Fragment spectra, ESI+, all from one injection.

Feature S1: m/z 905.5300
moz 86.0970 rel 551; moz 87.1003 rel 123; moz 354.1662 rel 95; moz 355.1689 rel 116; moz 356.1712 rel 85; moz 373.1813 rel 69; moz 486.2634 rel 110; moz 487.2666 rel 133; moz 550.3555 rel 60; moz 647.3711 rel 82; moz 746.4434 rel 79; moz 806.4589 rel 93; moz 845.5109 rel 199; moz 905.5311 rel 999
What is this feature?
Neutral losses: C2H4O2 to 845.5109. Small ions: 86.0970 C5H12N+. Possible markers: 86.0970 (leucine or isoleucine immonium). Elutes at 8.5 min.

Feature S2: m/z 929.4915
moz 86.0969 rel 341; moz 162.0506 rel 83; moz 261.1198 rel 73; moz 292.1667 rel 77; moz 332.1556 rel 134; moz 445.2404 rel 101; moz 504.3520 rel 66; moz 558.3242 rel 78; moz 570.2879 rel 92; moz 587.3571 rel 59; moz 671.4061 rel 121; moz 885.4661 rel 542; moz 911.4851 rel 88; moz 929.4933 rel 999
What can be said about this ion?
Neutral losses: H2O to 911.4851. Small ions: 86.0969 C5H12N+. Possible markers: 86.0969 (leucine or isoleucine immonium). Elutes at 8.6 min.

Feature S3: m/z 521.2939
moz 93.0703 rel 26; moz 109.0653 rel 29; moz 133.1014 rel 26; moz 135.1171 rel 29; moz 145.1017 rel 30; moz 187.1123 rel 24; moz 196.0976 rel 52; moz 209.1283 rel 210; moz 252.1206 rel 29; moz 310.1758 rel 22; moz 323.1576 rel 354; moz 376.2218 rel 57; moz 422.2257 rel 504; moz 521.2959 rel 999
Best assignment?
Small ions: 145.1017 C11H13+, 135.1171 C10H15+, 133.1014 C10H13+, 109.0653 C7H9O+, 93.0703 C7H9+. Elutes at 8.4 min.

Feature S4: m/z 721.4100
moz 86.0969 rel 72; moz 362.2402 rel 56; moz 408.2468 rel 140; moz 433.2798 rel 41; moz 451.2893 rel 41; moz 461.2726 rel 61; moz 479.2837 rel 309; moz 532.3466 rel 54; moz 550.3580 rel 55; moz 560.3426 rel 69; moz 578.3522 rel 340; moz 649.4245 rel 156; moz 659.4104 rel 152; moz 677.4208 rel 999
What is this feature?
Neutral losses: CO2 to 677.4208. Small ions: 86.0969 C5H12N+. Elutes at 8.4 min.

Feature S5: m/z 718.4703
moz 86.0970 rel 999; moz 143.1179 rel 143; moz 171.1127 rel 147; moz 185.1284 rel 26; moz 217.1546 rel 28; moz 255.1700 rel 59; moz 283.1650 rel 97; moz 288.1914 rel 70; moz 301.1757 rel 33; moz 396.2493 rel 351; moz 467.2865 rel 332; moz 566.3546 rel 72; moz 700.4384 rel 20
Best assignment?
Small ions: 143.1179 C7H15N2O+, 86.0970 C5H12N+. Possible markers: 86.0970 (leucine or isoleucine immonium). Elutes at 8.4 min.

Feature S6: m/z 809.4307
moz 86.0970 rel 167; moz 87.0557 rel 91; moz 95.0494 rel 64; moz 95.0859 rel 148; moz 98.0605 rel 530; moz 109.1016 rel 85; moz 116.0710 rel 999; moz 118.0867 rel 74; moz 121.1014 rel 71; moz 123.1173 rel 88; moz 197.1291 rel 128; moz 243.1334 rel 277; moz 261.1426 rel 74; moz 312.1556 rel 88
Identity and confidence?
Small ions: 123.1173 C9H15+, 118.0867 C5H12NO2+, 116.0710 C5H10NO2+, 109.1016 C8H13+, 98.0605 C5H8NO+, 95.0859 C7H11+, 87.0557 C3H7N2O+, 86.0970 C5H12N+. Possible markers: 86.0970 (leucine or isoleucine immonium). Elutes at 8.5 min.

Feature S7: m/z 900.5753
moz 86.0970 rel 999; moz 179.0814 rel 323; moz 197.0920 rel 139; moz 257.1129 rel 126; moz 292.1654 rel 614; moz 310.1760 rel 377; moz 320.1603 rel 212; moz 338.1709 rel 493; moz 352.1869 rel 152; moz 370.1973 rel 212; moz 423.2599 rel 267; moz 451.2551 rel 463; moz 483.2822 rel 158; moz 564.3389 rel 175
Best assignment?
Small ions: 86.0970 C5H12N+. Possible markers: 86.0970 (leucine or isoleucine immonium). Elutes at 8.6 min.

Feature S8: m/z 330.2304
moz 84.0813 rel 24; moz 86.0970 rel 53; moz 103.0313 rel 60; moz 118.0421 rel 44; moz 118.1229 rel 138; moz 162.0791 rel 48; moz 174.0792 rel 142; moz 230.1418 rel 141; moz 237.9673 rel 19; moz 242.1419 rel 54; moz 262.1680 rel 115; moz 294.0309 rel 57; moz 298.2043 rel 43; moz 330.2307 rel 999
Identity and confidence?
Tentative formulas, best first: C16H33N3O2P+, score 0.33. Neutral losses: CH4O to 298.2043, C5H8 to 262.1680. Small ions: 118.1229 C6H16NO+, 86.0970 C5H12N+, 84.0813 C5H10N+. Possible markers: 86.0970 (leucine or isoleucine immonium), 84.0813 (lysine or pipecolate immonium). Elutes at 8.4 min.

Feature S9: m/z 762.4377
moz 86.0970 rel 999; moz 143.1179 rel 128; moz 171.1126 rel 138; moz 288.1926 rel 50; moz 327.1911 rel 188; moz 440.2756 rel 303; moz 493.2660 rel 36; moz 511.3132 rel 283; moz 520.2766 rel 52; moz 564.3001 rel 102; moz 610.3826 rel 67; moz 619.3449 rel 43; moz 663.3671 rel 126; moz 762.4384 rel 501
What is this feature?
Small ions: 143.1179 C7H15N2O+, 86.0970 C5H12N+. Possible markers: 86.0970 (leucine or isoleucine immonium). Elutes at 8.5 min.

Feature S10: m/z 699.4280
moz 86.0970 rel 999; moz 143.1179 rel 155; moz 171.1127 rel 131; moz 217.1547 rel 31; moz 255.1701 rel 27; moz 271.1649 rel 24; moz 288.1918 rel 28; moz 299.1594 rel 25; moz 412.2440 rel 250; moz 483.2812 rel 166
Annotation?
Small ions: 143.1179 C7H15N2O+, 86.0970 C5H12N+. Possible markers: 86.0970 (leucine or isoleucine immonium). Elutes at 8.4 min.

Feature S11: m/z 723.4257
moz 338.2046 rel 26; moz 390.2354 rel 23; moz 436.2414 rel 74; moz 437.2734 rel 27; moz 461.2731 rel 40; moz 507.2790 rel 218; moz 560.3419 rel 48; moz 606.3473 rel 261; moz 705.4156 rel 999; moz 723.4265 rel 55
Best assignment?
Tentative formulas, best first: C38H65N2O7P2+, score 0.21. Neutral losses: H2O to 705.4156. Elutes at 8.3 min.

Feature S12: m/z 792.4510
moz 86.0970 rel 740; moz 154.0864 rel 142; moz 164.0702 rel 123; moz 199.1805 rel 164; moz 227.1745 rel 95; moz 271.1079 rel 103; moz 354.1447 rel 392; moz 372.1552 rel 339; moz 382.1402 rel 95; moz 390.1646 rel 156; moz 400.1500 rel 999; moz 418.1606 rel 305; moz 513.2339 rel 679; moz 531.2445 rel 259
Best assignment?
Small ions: 154.0864 C8H12NO2+, 86.0970 C5H12N+. Possible markers: 86.0970 (leucine or isoleucine immonium). Elutes at 8.3 min.

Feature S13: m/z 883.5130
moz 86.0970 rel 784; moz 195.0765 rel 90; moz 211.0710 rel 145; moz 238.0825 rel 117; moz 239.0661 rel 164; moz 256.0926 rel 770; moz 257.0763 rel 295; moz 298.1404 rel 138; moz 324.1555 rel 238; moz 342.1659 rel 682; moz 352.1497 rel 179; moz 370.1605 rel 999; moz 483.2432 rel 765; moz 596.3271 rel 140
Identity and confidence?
Small ions: 86.0970 C5H12N+. Possible markers: 86.0970 (leucine or isoleucine immonium). Elutes at 8.5 min.

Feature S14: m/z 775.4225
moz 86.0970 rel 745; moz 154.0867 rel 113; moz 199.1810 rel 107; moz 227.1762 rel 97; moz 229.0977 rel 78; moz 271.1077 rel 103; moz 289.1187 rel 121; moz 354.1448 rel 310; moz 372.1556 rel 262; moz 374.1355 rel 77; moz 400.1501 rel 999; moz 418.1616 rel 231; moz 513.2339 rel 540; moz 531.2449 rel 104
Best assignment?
Small ions: 154.0867 C8H12NO2+, 86.0970 C5H12N+. Possible markers: 86.0970 (leucine or isoleucine immonium). Elutes at 8.4 min.

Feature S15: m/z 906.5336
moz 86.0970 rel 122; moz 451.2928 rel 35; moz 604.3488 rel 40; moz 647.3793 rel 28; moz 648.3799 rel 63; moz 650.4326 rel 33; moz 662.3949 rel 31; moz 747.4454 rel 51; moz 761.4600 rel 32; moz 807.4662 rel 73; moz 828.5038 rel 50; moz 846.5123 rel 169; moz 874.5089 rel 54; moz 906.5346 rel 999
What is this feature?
Best ion formula, uncertain: C50H77NNaO12+. Elutes at 8.6 min.

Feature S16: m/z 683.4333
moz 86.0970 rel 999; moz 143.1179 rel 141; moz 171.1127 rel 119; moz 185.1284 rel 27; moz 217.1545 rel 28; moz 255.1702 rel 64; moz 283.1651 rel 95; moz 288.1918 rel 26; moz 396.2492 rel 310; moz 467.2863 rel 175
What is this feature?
Tentative formulas, best first: C33H59N6O9+, score 0.10. Small ions: 143.1179 C7H15N2O+, 86.0970 C5H12N+. Possible markers: 86.0970 (leucine or isoleucine immonium). Elutes at 8.4 min.

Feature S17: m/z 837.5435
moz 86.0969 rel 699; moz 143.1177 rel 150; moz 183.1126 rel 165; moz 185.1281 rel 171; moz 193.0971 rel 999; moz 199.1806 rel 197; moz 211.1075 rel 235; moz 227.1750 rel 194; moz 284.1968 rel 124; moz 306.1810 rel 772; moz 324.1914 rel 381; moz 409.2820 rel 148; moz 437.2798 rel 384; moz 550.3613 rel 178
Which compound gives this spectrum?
Small ions: 86.0969 C5H12N+. Possible markers: 86.0969 (leucine or isoleucine immonium). Elutes at 8.3 min.

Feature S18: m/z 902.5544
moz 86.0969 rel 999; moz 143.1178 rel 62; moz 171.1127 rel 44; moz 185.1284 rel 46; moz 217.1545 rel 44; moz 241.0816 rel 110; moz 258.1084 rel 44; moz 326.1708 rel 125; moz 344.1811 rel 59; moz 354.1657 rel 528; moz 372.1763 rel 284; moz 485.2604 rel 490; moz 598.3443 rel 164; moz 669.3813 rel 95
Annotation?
Small ions: 143.1178 C7H15N2O+, 86.0969 C5H12N+. Possible markers: 86.0969 (leucine or isoleucine immonium). Elutes at 8.6 min.

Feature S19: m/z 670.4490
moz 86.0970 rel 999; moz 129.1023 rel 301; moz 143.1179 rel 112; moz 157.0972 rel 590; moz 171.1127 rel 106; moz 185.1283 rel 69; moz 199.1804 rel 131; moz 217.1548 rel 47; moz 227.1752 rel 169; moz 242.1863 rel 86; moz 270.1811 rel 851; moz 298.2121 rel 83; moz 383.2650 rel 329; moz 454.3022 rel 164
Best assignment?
Small ions: 157.0972 C7H13N2O2+, 143.1179 C7H15N2O+, 129.1023 C6H13N2O+, 86.0970 C5H12N+. Possible markers: 86.0970 (leucine or isoleucine immonium). Elutes at 8.5 min.

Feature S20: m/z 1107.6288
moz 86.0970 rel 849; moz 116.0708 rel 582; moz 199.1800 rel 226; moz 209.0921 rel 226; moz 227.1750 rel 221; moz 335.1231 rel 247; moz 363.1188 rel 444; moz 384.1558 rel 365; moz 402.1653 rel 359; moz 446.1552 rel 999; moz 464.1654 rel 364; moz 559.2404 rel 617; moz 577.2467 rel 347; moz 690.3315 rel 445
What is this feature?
Small ions: 116.0708 C5H10NO2+, 86.0970 C5H12N+. Possible markers: 86.0970 (leucine or isoleucine immonium). Elutes at 8.5 min.

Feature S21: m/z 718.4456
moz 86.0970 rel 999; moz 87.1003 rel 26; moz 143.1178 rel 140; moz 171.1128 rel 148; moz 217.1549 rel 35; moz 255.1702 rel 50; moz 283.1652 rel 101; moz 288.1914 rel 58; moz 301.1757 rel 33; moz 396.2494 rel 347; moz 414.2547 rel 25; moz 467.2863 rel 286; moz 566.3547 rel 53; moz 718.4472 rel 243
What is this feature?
Best ion formula, uncertain: C34H61N7NaO8+. Another ion of the same compound would help confirm this. Elutes at 8.4 min.

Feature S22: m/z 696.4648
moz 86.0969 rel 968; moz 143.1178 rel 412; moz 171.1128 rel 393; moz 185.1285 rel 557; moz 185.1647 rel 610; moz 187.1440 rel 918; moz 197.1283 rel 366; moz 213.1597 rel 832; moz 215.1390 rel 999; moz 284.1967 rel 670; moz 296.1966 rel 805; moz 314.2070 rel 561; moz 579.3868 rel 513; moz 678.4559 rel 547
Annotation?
Best ion formula, uncertain: C34H62N7O8+. Class: Carboxylic acids and derivatives. Elutes at 8.4 min.
Possible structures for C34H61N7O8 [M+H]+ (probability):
CCC(C)C1NC(=O)C(C(O)C(C)C)NC(=O)C(C)N(C)C(=O)C(C)N(C)C(=O)C(CC(C)C)NC(=O)C(C)N(C)C(=O)C(C)N(C)C1=O, p=20%
CCC(C)C1NC(=O)C(C(O)C(C)C)NC(=O)C(C)N(C)C(=O)C(C)N(C)C(=O)C(C)NC(=O)C(CC(C)C)N(C)C(=O)C(C)N(C)C1=O, p=15%
CCC(C)C1NC(=O)C(CO)NC(=O)C(C)N(C)C(=O)C(C)N(C)C(=O)C(CC(C)C)NC(=O)C(CC(C)C)N(C)C(=O)C(C)N(C)C1=O, p=11%
CC(C)CC1NC(=O)C(CC(C)C)N(C)C(=O)C(C)N(C)C(=O)C(C)NC(=O)C(C(O)C(C)C)NC(=O)C(C)N(C)C(=O)C(C)N(C)C1=O, p=4%
not listed, p=50%

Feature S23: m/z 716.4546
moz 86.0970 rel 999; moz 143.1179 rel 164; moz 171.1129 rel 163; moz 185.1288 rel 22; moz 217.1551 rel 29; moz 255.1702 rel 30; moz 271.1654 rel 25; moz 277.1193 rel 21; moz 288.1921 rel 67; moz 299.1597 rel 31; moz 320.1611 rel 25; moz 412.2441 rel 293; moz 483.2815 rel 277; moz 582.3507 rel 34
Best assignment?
Small ions: 143.1179 C7H15N2O+, 86.0970 C5H12N+. Possible markers: 86.0970 (leucine or isoleucine immonium). Elutes at 8.5 min.

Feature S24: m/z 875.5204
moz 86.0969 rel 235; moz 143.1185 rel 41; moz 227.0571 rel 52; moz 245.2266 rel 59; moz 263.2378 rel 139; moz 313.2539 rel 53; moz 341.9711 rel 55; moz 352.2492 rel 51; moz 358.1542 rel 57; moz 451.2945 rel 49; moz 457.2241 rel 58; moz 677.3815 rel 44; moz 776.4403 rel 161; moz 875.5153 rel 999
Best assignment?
Small ions: 143.1185 C7H15N2O+, 86.0969 C5H12N+. Possible markers: 86.0969 (leucine or isoleucine immonium). Elutes at 8.4 min.

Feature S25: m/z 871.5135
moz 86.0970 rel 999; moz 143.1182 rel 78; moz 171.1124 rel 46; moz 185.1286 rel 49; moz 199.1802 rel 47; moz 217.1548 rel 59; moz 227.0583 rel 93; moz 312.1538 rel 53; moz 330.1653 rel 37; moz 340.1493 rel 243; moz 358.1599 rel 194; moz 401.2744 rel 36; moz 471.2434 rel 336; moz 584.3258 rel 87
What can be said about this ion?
Small ions: 143.1182 C7H15N2O+, 86.0970 C5H12N+. Possible markers: 86.0970 (leucine or isoleucine immonium). Elutes at 8.4 min.

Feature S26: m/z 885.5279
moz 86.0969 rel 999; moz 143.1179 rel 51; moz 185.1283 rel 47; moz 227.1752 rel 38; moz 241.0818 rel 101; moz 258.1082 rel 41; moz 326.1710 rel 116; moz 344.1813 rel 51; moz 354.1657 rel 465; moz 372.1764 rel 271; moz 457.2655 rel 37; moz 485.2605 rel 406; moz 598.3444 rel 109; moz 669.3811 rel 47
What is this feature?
Small ions: 143.1179 C7H15N2O+, 86.0969 C5H12N+. Possible markers: 86.0969 (leucine or isoleucine immonium). Elutes at 8.5 min.

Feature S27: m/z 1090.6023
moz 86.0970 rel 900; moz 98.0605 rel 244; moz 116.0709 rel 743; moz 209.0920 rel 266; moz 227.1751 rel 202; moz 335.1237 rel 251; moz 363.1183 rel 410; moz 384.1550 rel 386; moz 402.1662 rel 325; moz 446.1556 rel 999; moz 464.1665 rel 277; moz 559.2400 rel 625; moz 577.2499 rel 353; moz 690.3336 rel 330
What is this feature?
Small ions: 116.0709 C5H10NO2+, 98.0605 C5H8NO+, 86.0970 C5H12N+. Possible markers: 86.0970 (leucine or isoleucine immonium). Elutes at 8.4 min.

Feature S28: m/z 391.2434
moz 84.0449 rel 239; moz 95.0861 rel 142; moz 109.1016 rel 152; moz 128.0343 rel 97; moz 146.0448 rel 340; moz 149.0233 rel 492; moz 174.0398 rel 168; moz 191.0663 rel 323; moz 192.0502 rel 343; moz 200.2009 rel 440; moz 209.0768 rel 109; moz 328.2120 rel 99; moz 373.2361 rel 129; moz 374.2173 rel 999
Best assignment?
Best ion formula, uncertain: C18H35N2O7+. Elutes at 8.3 min.

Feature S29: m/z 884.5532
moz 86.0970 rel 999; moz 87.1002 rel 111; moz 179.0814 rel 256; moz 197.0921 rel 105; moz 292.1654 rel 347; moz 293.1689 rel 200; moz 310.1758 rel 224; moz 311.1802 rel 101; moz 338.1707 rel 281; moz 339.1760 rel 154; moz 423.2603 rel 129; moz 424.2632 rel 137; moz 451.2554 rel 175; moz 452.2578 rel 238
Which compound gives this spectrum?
Small ions: 86.0970 C5H12N+. Possible markers: 86.0970 (leucine or isoleucine immonium). Elutes at 8.6 min.

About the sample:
Source given for the study: environmental samples
Mass spectrometer: Q Exactive
Preparation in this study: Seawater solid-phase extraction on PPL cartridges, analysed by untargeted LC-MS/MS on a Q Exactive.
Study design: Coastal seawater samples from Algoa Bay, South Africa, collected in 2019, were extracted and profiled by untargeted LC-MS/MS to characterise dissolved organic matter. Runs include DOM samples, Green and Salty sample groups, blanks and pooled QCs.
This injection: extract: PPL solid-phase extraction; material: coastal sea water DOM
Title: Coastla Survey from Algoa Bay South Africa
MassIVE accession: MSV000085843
